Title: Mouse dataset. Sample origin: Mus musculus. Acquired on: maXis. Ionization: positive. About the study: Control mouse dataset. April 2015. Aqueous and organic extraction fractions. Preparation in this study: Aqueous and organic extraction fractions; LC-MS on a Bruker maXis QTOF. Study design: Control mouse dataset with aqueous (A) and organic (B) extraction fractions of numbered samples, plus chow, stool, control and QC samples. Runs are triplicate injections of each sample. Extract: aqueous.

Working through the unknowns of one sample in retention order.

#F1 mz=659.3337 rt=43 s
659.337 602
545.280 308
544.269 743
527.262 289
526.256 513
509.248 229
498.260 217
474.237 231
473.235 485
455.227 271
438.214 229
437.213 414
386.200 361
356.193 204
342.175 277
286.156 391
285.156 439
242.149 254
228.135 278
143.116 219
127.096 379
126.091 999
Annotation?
Unknown.

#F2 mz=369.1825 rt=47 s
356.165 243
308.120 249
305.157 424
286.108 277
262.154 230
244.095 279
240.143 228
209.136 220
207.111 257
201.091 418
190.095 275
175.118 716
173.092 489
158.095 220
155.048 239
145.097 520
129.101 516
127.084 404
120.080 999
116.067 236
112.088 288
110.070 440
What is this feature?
Precursor loses C5H7NO3 to 240.143.

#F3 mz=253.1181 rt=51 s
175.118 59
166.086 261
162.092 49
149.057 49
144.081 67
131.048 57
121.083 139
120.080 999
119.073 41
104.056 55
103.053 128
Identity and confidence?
Tentatively Ser-phe, NC(CO)C(=O)NC(Cc1ccccc1)C(=O)O or a related isomer (C12H16N2O4, [M+H]+). Estimated probability 0.64.
Chance of each structure for C12H16N2O4 [M+H]+: 0.64 Ser-phe, NC(CO)C(=O)NC(Cc1ccccc1)C(=O)O | 0.36 not listed
Peak assignments: 103.053: C8H7+ | 131.048: C9H7O+ | 144.081: C10H10N+ | 149.057: C9H9O2+ | 162.092: C10H12NO+ loss of C2H5NO3 | 166.086: C9H12NO2+ loss of C3H5NO2

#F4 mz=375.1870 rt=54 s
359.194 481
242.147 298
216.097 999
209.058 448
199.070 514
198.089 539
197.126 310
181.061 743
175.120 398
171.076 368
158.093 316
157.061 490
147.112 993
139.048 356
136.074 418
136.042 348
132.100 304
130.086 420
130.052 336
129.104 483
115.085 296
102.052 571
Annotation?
C15H27N4O7+; most likely C15H26N4O7 as [M+H]+. No structure assigned. A better scan would help confirm this. Estimated probability 0.87.
Chance of each structure for C15H26N4O7 [M+H]+: 0.11 Asn-Glu-Leu, CC(C)CC(NC(=O)C(CCC(=O)O)NC(=O)C(N)CC(N)=O)C(=O)O | 0.07 Asn-Glu-Ile, CCC(C)C(NC(=O)C(CCC(=O)O)NC(=O)C(N)CC(N)=O)C(=O)O | 0.82 not listed
Peak assignments: 115.085: C5H11N2O+ | 130.086: C6H12NO2+ | 139.048: C6H7N2O2+ | 147.112: C6H15N2O2+ | 157.061: C6H9N2O3+ | 171.076: C7H11N2O3+ | 181.061: C8H9N2O3+ | 199.070: C8H11N2O4+ | 216.097: C8H14N3O4+ | 242.147: C11H20N3O3+

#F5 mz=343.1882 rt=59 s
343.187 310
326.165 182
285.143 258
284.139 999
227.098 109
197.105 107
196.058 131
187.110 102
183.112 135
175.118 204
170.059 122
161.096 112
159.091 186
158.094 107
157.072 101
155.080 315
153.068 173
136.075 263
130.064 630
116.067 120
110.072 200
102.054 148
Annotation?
C17H23N6O2+; most likely C17H22N6O2 as [M+H]+. No structure assigned. A better scan would help confirm this. Estimated probability 0.81.
Chance of each structure for C17H22N6O2 [M+H]+: 0.45 NC(N)=NCCCC1NC(=O)C(Cc2c[nH]c3ccccc23)NC1=O | 0.55 not listed
Peak assignments: 102.054: C4H8NO2+ | 110.072: C5H8N3+ | 130.064: C9H8N+ | 136.075: C8H10NO+ | 153.068: C12H9+ | 155.080: C7H11N2O2+ | 157.072: C5H9N4O2+ | 158.094: C11H12N+ | 159.091: C10H11N2+ | 161.096: C11H13O+ | 170.059: C11H8NO+ | 175.118: C6H15N4O2+ | 183.112: C9H15N2O2+ | 187.110: C13H15O+ | 284.139: C16H18N3O2+ loss of CH5N3 | 343.187: C17H23N6O2+ precursor

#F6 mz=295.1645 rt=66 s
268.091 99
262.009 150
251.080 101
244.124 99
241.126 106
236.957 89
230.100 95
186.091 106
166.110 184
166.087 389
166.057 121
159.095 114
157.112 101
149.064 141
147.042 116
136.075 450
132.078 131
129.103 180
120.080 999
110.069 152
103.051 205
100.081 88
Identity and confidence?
Ion formula probably C15H23N2O4+. Estimated probability 0.54.
Peak assignments: 103.051: C3H7N2O2+ | 136.075: C8H10NO+ | 147.042: C9H7O2+ | 166.087: C9H12NO2+ | 186.091: C12H12NO+

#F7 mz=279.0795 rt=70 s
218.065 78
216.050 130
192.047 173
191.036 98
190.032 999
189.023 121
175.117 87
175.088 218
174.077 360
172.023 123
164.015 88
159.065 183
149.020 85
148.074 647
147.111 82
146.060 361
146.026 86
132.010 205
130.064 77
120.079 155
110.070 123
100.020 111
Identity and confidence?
[M+H]+ of C13H14N2O3S; best candidate, uncertain: O=C(O)C1CSC(Cc2c[nH]c3ccc(O)cc23)N1. Estimated probability 0.67.
Chance of each structure for C13H14N2O3S [M+H]+: 0.67 O=C(O)C1CSC(Cc2c[nH]c3ccc(O)cc23)N1 | 0.33 not listed
Peak assignments: 100.020: C4H6NS+ | 130.064: C9H8N+ | 132.010: C4H6NO2S+ | 146.026: C5H8NO2S+ | 146.060: C9H8NO+ | 148.074: C9H10NO+ | 164.015: C8H6NOS+ | 172.023: C10H6NS+ | 190.032: C10H8NOS+ loss of C3H7NO2 | 192.047: C10H10NOS+ loss of C3H5NO2 | 218.065: C12H12NOS+ loss of CH3NO2

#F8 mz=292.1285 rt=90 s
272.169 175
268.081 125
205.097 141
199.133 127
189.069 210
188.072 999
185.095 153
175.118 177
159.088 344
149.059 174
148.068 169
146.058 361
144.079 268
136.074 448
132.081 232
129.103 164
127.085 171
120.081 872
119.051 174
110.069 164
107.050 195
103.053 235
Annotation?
C14H18N3O4+; most likely C14H17N3O4 as [M+H]+. No structure assigned. A better scan would help confirm this. Estimated probability 0.71.
Chance of each structure: 0.15 NC(CO)C(=O)NC(Cc1c[nH]c2ccccc12)C(=O)O as [M+H]+ | 0.04 2-(ethenoxycarbonylamino)-3-(1H-indol-3-yl)propanoic acid, C=COC(=O)NC(Cc1c[nH]c2ccccc12)C(=O)O as [M+NH4]+ | 0.81 not listed
Peak assignments: 103.053: C8H7+ | 107.050: C7H7O+ | 127.085: C6H11N2O+ | 132.081: C9H10N+ | 136.074: C8H10NO+ | 144.079: C10H10N+ | 149.059: C9H9O2+ | 185.095: C13H13O+ | 188.072: C11H10NO2+ | 205.097: C11H13N2O2+ loss of C3H5NO2

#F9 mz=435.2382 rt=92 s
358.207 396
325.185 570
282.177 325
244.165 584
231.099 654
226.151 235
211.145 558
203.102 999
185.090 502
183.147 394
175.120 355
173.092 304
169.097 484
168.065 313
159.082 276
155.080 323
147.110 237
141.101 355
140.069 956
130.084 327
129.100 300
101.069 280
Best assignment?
Likely magnesium adduct ion: MgC15H38N3O8Na+. Estimated probability 0.59.

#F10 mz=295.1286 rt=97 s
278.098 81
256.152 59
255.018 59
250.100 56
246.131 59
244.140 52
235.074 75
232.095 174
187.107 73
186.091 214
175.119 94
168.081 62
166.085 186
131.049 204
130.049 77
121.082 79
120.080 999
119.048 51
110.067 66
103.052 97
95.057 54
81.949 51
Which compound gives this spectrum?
[M+H]+ of C14H18N2O5; best candidate, uncertain: Glutamylphenylalanine, NC(CCC(=O)NC(Cc1ccccc1)C(=O)O)C(=O)O. Estimated probability 0.58.
Chance of each structure for C14H18N2O5 [M+H]+: 0.58 Glutamylphenylalanine, NC(CCC(=O)NC(Cc1ccccc1)C(=O)O)C(=O)O | 0.42 not listed
Peak assignments: 103.052: C8H7+ | 119.048: C8H7O+ | 130.049: C5H8NO3+ | 131.049: C9H7O+ | 166.085: C9H12NO2+ | 168.081: C12H10N+ | 186.091: C12H12NO+ | 187.107: C8H15N2O3+ | 232.095: C13H14NO3+ loss of CH5NO2

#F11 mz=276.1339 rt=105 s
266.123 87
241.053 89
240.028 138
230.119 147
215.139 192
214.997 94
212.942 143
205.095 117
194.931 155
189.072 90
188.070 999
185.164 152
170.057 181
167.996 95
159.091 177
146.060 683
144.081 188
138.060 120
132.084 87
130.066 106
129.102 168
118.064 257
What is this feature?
Ion formula probably C14H18N3O3+. Estimated probability 0.61.
Chance of each structure for C14H17N3O3 [M+H]+: 0.40 Alanyl-tryptophan, CC(N)C(=O)NC(Cc1c[nH]c2ccccc12)C(=O)O | 0.60 not listed
Peak assignments: 118.064: C8H8N+ | 130.066: C9H8N+ | 144.081: C10H10N+ | 146.060: C9H8NO+ | 159.091: C10H11N2+ | 170.057: C6H8N3O3+ | 188.070: C11H10NO2+ loss of C3H8N2O | 205.095: C11H13N2O2+ loss of C3H5NO

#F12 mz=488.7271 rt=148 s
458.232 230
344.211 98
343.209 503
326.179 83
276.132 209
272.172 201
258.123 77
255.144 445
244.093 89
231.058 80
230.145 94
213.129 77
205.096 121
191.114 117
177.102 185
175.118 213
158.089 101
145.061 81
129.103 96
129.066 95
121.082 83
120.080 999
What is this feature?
Not annotated.

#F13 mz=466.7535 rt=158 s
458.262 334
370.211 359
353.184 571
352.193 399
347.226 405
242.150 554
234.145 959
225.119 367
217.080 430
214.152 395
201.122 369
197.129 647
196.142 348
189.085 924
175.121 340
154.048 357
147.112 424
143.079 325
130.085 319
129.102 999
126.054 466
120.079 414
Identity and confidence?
No annotation.

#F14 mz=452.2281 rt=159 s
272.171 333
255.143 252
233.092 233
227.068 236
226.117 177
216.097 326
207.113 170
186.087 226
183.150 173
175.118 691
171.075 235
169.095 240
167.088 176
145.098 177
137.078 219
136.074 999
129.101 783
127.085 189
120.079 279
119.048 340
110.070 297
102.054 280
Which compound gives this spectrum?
Fragments with one fitting formula: 102.054 C4H8NO2+.

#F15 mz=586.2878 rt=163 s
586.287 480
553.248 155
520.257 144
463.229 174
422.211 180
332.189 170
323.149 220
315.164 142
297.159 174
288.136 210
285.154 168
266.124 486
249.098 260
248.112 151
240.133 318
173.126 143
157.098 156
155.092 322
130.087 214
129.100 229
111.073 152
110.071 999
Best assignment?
Ion formula probably C26H41N7NaO7+. Another ion of the same compound would help confirm this. Estimated probability 0.68.
Peak assignments: 110.071: C5H8N3+ | 130.087: C6H12NO2+ | 155.092: C6H11N4O+ | 586.287: C26H41N7NaO7+ precursor

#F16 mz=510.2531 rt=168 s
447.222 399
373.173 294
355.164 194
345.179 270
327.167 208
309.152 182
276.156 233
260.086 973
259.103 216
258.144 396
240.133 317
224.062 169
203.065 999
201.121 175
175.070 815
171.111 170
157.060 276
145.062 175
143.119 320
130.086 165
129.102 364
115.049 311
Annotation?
Unassigned.

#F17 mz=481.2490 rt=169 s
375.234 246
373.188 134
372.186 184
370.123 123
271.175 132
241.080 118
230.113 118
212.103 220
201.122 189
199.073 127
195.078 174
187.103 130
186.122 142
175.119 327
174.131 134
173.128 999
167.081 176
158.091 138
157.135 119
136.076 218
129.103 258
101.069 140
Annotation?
Tentative formulas, best first: C19H37N4O10+ 0.08. Fragments with one fitting formula: 101.069 C4H9N2O+.

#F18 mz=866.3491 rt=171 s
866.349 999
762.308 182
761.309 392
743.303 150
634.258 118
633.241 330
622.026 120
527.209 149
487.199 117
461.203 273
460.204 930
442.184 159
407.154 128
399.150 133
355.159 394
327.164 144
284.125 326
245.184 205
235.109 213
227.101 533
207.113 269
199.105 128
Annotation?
Ion formula probably C36H52N9O16+. Estimated probability 0.65.
Peak assignments: 207.113: C11H15N2O2+ | 866.349: C36H52N9O16+ precursor

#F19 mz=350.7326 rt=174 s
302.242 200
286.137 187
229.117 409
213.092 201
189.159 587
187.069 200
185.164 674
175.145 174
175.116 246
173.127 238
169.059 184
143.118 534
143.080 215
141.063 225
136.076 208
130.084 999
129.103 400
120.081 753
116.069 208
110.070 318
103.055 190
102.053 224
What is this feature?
Fragments with one fitting formula: 116.069 C5H10NO2+, 102.053 C4H8NO2+.

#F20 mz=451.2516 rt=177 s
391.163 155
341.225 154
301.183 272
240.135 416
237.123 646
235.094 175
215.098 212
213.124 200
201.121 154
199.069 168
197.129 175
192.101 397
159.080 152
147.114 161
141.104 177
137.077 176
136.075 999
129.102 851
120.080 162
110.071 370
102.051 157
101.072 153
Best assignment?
Fragments with one fitting formula: 141.104 C7H13N2O+, 101.072 C4H9N2O+.

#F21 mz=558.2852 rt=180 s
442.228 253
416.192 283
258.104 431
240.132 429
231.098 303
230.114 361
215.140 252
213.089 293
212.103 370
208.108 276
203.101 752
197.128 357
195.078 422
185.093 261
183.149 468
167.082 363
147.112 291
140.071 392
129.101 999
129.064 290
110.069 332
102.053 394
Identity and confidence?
Fragments with one fitting formula: 102.053 C4H8NO2+.

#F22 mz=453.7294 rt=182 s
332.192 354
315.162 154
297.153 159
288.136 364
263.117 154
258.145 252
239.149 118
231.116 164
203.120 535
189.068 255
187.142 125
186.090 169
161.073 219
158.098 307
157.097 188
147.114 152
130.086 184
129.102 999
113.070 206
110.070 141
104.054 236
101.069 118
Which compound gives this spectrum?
Fragments with one fitting formula: 101.069 C4H9N2O+.
